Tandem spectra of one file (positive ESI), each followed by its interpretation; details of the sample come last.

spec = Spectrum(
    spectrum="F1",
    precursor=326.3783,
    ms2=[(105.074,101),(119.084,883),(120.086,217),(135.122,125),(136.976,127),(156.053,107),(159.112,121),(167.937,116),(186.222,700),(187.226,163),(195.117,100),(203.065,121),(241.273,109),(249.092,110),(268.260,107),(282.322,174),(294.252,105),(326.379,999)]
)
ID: Ion formula C22H48N+; adduct and structure open. Retention 7.1 min.

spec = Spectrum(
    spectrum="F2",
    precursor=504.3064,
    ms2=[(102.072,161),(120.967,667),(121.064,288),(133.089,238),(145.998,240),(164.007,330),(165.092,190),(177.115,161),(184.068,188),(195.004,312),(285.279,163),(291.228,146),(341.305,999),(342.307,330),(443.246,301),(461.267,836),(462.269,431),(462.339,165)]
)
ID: Probably LPE 18:0, C23H48NO7P, as [M+Na]+. Retention 6.7 min.

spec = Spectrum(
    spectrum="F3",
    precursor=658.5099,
    ms2=[(123.120,186),(124.079,191),(130.086,151),(133.086,999,"C6H13O3+"),(177.113,460,"C8H17O4+"),(178.120,153),(199.116,163),(221.141,245,"C13H19NO2+•"),(265.164,280,"C12H25O6+"),(306.210,153),(310.275,151,"C19H36NO2+"),(321.246,165,"C23H31N+•"),(327.208,160),(333.236,181),(357.267,151,"C23H35NO2+•"),(414.170,155),(459.282,217,"C20H43O11+"),(460.289,233)]
)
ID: Tentative composition C33H72NO11+. Retention 7.1 min.

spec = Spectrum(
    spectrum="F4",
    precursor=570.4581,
    ms2=[(90.064,78),(102.130,62),(120.088,73),(133.086,387,"C6H13O3+"),(134.091,70),(142.944,70),(177.114,185,"C11H15NO+•"),(221.140,99),(270.315,999,"C18H40N+"),(271.319,188),(291.227,68),(294.125,67),(321.231,70),(327.202,105,"C14H31O8+"),(367.421,71),(371.229,192,"C16H35O9+"),(437.515,64),(450.246,63)]
)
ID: Tentative composition C29H64NO9+. This scan alone may not settle the call. Retention 7.1 min.

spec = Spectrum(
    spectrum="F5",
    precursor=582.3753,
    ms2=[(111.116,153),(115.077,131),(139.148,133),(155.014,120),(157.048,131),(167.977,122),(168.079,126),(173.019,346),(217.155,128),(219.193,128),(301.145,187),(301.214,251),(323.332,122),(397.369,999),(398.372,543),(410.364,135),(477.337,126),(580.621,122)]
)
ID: Tentative composition C28H57NO9P+. Retention 8.1 min.

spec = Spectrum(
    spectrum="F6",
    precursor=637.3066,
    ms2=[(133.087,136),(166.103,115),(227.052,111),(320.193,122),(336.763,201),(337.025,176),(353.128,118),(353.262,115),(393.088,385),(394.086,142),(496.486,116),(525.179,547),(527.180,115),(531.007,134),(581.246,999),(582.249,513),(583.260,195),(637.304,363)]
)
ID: Losses from the precursor: C4H8 to 581.246. Fragments with one fitting formula: 133.087 C6H13O3+. Retention 7.9 min.

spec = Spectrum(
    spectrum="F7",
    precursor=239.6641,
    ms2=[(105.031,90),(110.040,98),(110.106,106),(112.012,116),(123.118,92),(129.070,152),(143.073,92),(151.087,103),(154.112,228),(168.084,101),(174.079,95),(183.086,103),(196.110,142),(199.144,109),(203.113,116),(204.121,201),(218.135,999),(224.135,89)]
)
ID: Unknown. Retention 6.9 min.

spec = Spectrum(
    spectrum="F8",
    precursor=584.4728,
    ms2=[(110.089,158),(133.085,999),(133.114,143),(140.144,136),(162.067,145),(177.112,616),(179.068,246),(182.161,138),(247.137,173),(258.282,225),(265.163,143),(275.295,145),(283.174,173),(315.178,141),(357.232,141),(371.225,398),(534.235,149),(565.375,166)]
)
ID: [M+NH4]+ of C30H62O9; a weak lead is CCCCCCCCCCCCCCOCCOCCOCCOCCOCCOCCOCCOCCO or something close to it. Retention 7.5 min.

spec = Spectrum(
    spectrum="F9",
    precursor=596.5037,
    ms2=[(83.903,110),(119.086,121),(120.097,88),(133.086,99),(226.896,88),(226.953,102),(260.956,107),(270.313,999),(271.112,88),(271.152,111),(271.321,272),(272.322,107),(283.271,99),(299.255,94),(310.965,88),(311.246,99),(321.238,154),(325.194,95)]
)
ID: Fragments with one fitting formula: 133.086 C6H13O3+, 119.086 C9H11+. Retention 7.1 min.

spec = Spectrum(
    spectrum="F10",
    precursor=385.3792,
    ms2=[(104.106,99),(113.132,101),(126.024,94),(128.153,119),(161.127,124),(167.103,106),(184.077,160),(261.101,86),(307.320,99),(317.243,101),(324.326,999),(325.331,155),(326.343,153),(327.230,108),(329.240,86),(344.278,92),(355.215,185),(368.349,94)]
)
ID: Ranked ion formulas (unconfirmed): C23H49N2O2+ (33% of fragment height). Fragments with one fitting formula: 113.132 C8H17+, 104.106 C5H14NO+. Retention 7.0 min.

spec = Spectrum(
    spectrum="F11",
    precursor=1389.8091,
    ms2=[(104.108,144),(138.056,176,"C7H8NO2+"),(204.087,195,"C8H14NO5+"),(205.092,132),(221.015,152,"C3H9O11+"),(366.138,782,"C14H24NO10+"),(367.145,130),(440.293,135,"C31H38NO+"),(512.196,999,"C20H34NO14+"),(513.198,315),(513.261,142),(514.204,142,"C27H32NO9+"),(528.207,156),(529.198,169),(546.224,142),(590.418,125),(674.282,149),(734.585,137)]
)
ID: Tentative composition C66H121N2O28+. Likely class: Sphingolipids. Retention 8.4 min.
Candidates for C66H120N2O28 [M+H]+, with the chance of each: GalGb4Cer d18:1/16:0, CCCCCCCCCCCCCC=CC(O)C(COC1OC(CO)C(OC2OC(CO)C(OC3OC(CO)C(O)C(OC4OC(CO)C(O)C(OC5OC(CO)C(O)C(O)C5O)C4NC(C)=O)C3O)C(O)C2O)C(O)C1O)NC(=O)CCCCCCCCCCCCCCC: 0.13; Fuc-GA1 t18:0/16:1, CCCCCCCCCC=CCCCCC(=O)NC(COC1OC(CO)C(OC2OC(CO)C(OC3OC(CO)C(O)C(OC4OC(CO)C(O)C(O)C4OC4OC(C)C(O)C(O)C4O)C3NC(C)=O)C(O)C2O)C(O)C1O)C(O)C(O)CCCCCCCCCCCCCC: 0.13; NOR1 d18:1/16:0, CCCCCCCCCCCCCC=CC(O)C(COC1OC(CO)C(OC2OC(CO)C(OC3OC(CO)C(O)C(OC4OC(CO)C(OC5OC(CO)C(O)C(O)C5O)C(O)C4NC(C)=O)C3O)C(O)C2O)C(O)C1O)NC(=O)CCCCCCCCCCCCCCC: 0.06; GalNAcGalGb3Cer d18:1/16:0, CCCCCCCCCCCCCC=CC(O)C(COC1OC(CO)C(OC2OC(CO)C(OC3OC(CO)C(O)C(OC4OC(CO)C(O)C(OC5OC(CO)C(O)C(O)C5NC(C)=O)C4O)C3O)C(O)C2O)C(O)C1O)NC(=O)CCCCCCCCCCCCCCC: 0.04; something else: 0.64

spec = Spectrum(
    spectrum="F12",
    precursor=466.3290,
    ms2=[(98.987,62),(121.064,73,"C8H9O+"),(155.010,103,"C3H8O5P+"),(168.112,60),(264.264,61),(268.785,73),(294.315,999,"C20H40N+"),(294.358,167),(295.319,284),(312.326,218,"C20H42NO+"),(313.331,72),(322.255,71),(392.287,131),(393.389,98),(394.399,87),(401.266,63),(401.306,69),(448.320,85,"C23H47NO5P+")]
)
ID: Probably LPE O-18:1, C23H48NO6P, as [M+H]+. Retention 7.0 min.

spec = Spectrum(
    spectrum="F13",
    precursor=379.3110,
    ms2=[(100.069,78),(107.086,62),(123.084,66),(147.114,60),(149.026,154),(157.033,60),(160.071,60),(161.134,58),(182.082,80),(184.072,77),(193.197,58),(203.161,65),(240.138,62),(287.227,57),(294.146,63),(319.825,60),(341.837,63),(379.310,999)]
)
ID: Fragments with one fitting formula: 107.086 C8H11+. Retention 7.2 min.

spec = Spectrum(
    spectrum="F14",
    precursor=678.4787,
    ms2=[(127.148,129,"C9H19+"),(131.070,184,"C6H11O3+"),(133.087,999,"C6H13O3+"),(165.090,159,"C10H13O2+"),(175.101,115),(177.111,482,"C8H17O4+"),(184.072,235,"C9H12O4+•"),(209.118,211,"C12H17O3+"),(210.119,134),(221.140,115,"C13H19NO2+•"),(247.204,140,"C17H27O+"),(273.219,110),(291.233,378,"C19H31O2+"),(291.280,123),(292.237,184),(333.713,114),(335.256,140,"C21H35O3+"),(359.207,118,"C18H31O7+")]
)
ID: [M+NH4]+ of C35H64O11; a weak lead is CC(C)CCCCCCc1ccc(OCCOCCOCCOCCOCCOCCOCCOCCOCCOCCO)cc1 or something close to it. Retention 6.7 min.
Candidates for C35H64O11 [M+NH4]+, with the chance of each: CCCCCCCCCc1ccc(OCCOCCOCCOCCOCCOCCOCCOCCOCCOCCO)cc1: 0.30; CCCCCCC(C)(C)c1ccc(OCCOCCOCCOCCOCCOCCOCCOCCOCCOCCO)cc1: 0.11; CCCCCCCCCc1ccccc1OCCOCCOCCOCCOCCOCCOCCOCCOCCOCCO: 0.05; CC(C)C(C)CC(C)(C)c1ccc(OCCOCCOCCOCCOCCOCCOCCOCCOCCOCCO)cc1: 0.04; CC(C)CCCCCCc1ccc(OCCOCCOCCOCCOCCOCCOCCOCCOCCOCCO)cc1: 0.03; something else: 0.47

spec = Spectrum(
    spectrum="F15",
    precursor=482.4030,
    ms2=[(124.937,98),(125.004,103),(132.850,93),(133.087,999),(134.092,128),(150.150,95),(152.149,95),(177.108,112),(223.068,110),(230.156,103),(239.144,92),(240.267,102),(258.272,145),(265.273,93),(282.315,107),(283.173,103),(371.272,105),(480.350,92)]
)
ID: Fragments with one fitting formula: 133.087 C6H13O3+. Possible markers: 133.087 (polyethylene glycol unit). Retention 7.2 min.

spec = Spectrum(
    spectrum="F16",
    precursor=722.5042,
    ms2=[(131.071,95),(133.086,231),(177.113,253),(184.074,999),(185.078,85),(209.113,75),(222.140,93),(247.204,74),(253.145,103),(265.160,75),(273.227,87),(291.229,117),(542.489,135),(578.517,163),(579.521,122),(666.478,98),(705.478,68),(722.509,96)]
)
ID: Fragments with one fitting formula: 133.086 C6H13O3+, 131.071 C6H11O3+. Possible markers: 133.086 (polyethylene glycol unit). Retention 6.7 min.

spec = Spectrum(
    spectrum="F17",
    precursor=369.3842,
    ms2=[(101.071,40),(109.101,65,"C8H13+"),(118.924,38),(121.063,160),(129.126,37),(139.085,35),(147.114,36),(154.940,54),(165.088,52),(165.169,41),(184.077,43),(249.955,38),(267.266,58),(324.325,999,"C21H42NO+"),(324.394,53),(325.328,199),(326.329,68),(369.379,47)]
)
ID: Likely formula C23H48N2O ([M+H]+, ion C23H49N2O+). Retention 6.8 min.
Candidates for C23H48N2O [M+H]+, with the chance of each: Stearamidopropyl dimethylamine, CCCCCCCCCCCCCCCCCC(=O)NCCCN(C)C: 0.31; N-[3-(dimethylamino)propyl]-16-methylheptadecanamide, CC(C)CCCCCCCCCCCCCCC(=O)NCCCN(C)C: 0.13; N-[1-(dimethylamino)propan-2-yl]octadecanamide, CCCCCCCCCCCCCCCCCC(=O)NC(C)CN(C)C: 0.04; something else: 0.52

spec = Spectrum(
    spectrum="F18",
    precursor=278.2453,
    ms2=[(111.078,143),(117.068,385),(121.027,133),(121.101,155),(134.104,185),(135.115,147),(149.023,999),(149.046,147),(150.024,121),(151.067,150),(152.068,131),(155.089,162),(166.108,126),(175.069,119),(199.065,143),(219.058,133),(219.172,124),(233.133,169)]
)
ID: Losses from the precursor: C3H9N to 219.172. Retention 7.6 min.

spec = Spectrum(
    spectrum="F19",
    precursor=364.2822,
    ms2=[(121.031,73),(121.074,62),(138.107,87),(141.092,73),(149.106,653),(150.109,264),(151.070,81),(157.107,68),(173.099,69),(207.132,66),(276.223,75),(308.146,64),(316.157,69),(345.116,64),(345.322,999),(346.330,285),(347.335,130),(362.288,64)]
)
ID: Ion formula C20H39NNaO3+; adduct and structure open. Another ion of the same compound would help confirm this. Much of the strong signal is not assigned to this ion. Retention 6.8 min.

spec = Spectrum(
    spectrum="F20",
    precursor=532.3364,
    ms2=[(98.985,154),(119.084,133),(120.966,174),(164.012,124),(179.072,115),(242.253,131),(360.297,145),(363.181,197),(369.335,172,"C23H45O3+"),(370.333,127,"C22H44NO3+"),(395.355,145),(411.326,118),(419.172,122),(471.295,145),(489.294,999,"C23H47NaO7P+"),(489.371,122),(490.296,244),(490.361,109)]
)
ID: Probably LPE 20:0, C25H52NO7P, as [M+Na]+. This scan alone may not settle the call. Retention 7.5 min.

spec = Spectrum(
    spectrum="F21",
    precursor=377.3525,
    ms2=[(109.074,71),(110.094,102),(137.104,84),(145.098,71),(149.023,176),(149.108,760,"C9H13N2+"),(150.153,84),(153.137,78),(176.146,108),(184.071,154),(211.021,71),(267.018,75),(272.168,69),(359.342,999,"C24H43N2+"),(359.412,83),(359.709,69),(360.345,321),(377.352,132,"C24H45N2O+ (precursor)")]
)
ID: Tentative composition C24H45N2O+. Retention 7.0 min.

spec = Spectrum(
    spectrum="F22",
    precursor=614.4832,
    ms2=[(121.094,72),(133.087,999,"C6H13O3+"),(134.089,76),(142.949,79),(177.111,392,"C8H17O4+"),(178.115,118),(190.098,74),(221.136,139),(239.150,103,"C10H23O6+"),(265.170,106),(270.319,104),(299.256,208,"C18H35O3+"),(305.194,78,"C15H29O6+"),(313.226,76),(321.243,134,"C20H33O3+"),(343.224,82),(415.252,195,"C18H39O10+"),(426.392,78)]
)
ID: Likely formula C31H64O10 ([M+NH4]+, ion C31H68NO10+). Retention 7.1 min.
Candidates for C31H64O10 [M+NH4]+, with the chance of each: CCCCCCCCCCCCCOCCOCCOCCOCCOCCOCCOCCOCCOCCO: 0.20; something else: 0.80

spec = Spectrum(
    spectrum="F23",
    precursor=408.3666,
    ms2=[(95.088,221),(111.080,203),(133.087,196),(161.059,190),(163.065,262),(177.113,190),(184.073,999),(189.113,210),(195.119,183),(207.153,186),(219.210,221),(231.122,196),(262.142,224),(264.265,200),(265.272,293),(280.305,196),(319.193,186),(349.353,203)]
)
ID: Fragments with one fitting formula: 133.087 C6H13O3+. Possible markers: 133.087 (polyethylene glycol unit). Retention 7.7 min.

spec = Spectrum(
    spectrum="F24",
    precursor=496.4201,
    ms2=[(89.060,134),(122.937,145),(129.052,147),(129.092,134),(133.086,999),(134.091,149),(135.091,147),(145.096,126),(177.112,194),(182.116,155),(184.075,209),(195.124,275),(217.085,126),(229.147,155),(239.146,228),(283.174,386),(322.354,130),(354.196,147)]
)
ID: Tentative composition C26H58NO7+. Retention 7.6 min.

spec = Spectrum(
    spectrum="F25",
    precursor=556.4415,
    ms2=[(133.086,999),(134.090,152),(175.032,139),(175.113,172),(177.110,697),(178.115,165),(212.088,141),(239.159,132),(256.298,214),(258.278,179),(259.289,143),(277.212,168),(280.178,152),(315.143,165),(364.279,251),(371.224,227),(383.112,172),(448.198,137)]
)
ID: Tentative composition C28H62NO9+. This scan alone may not settle the call. Retention 6.8 min.

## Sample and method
Species named by the depositors: Pseudomonas aeruginosa group
Mass spectrometer: maXis
Sample metadata: material: sputum culture in artificial CF medium; setting: pH 6.5; health: cystic fibrosis
Project: WinCF pH Experiments
